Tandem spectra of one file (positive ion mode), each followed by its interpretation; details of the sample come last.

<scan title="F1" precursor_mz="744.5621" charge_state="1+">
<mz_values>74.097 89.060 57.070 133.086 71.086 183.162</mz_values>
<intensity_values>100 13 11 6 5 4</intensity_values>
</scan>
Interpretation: Small ions: 89.060 C4H9O2+, 74.097 C4H12N+, 57.070 C4H9+. Ranked ion formulas (unconfirmed): C41H78NO10+ 0.76. If right, neutral C41H77NO10, [M+H]+. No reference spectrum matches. It comes off at 11.3 min.

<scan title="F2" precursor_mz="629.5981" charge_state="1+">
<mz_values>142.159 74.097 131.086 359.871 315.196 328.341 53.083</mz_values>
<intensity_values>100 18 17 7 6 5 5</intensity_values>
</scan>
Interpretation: Ranked ion formulas (unconfirmed): C41H77N2O2+ 0.80. If right, neutral C41H76N2O2, [M+H]+. Under C41H77N2O2+: assigned ions: 142.159 C9H20N+, 74.097 C4H12N+. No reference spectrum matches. It comes off at 11.6 min.

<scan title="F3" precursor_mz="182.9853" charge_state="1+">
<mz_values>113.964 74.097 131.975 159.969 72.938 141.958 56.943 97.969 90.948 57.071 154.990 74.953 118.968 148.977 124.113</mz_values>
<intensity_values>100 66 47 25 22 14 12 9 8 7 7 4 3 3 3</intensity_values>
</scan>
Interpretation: Reads as inorganic or metal-containing ion. Confidence 0.80. It comes off at 11.8 min.

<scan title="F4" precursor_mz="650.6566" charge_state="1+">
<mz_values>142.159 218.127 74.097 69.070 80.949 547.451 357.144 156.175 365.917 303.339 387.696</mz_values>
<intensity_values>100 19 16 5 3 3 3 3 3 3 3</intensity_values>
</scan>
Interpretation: Small ions: 142.159 C9H20N+, 69.070 C5H9+. Ranked ion formulas (unconfirmed): C41H84N3O2+ 0.16. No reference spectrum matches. It comes off at 11.9 min.

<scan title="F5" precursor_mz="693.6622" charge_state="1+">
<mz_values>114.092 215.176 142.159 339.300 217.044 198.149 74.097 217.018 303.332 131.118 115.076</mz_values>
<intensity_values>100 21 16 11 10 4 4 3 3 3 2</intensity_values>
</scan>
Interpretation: Small ions: 142.159 C9H20N+, 114.092 C6H12NO+. Ranked ion formulas (unconfirmed): C42H85N4O3+ 0.10. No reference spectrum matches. It comes off at 12.3 min.

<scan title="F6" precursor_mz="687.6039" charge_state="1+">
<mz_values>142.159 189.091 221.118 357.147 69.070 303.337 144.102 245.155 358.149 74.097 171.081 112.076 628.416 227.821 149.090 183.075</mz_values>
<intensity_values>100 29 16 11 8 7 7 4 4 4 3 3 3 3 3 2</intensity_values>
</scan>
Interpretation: Small ions: 144.102 C7H14NO2+, 142.159 C9H20N+, 69.070 C5H9+. Ranked ion formulas (unconfirmed): C43H79N2O4+ 0.57. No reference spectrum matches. It comes off at 12.8 min.

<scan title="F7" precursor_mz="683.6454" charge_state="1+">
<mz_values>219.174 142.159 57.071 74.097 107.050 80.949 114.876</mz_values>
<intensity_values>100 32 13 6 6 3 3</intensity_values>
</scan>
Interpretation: Small ions: 142.159 C9H20N+, 107.050 C7H7O+, 74.097 C4H12N+. Ranked ion formulas (unconfirmed): C45H83N2O2+ 0.88. If right, neutral C45H82N2O2, [M+H]+. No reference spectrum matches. It comes off at 13.2 min.

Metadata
Source given for the study: environmental samples
Acquired on: Q Exactive
Preparation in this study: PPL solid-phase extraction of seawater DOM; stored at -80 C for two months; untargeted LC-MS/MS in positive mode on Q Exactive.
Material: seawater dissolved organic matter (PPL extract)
Method: LC-MS/MS positive mode, Q Exactive
Setting: shipboard incubation experiment
Data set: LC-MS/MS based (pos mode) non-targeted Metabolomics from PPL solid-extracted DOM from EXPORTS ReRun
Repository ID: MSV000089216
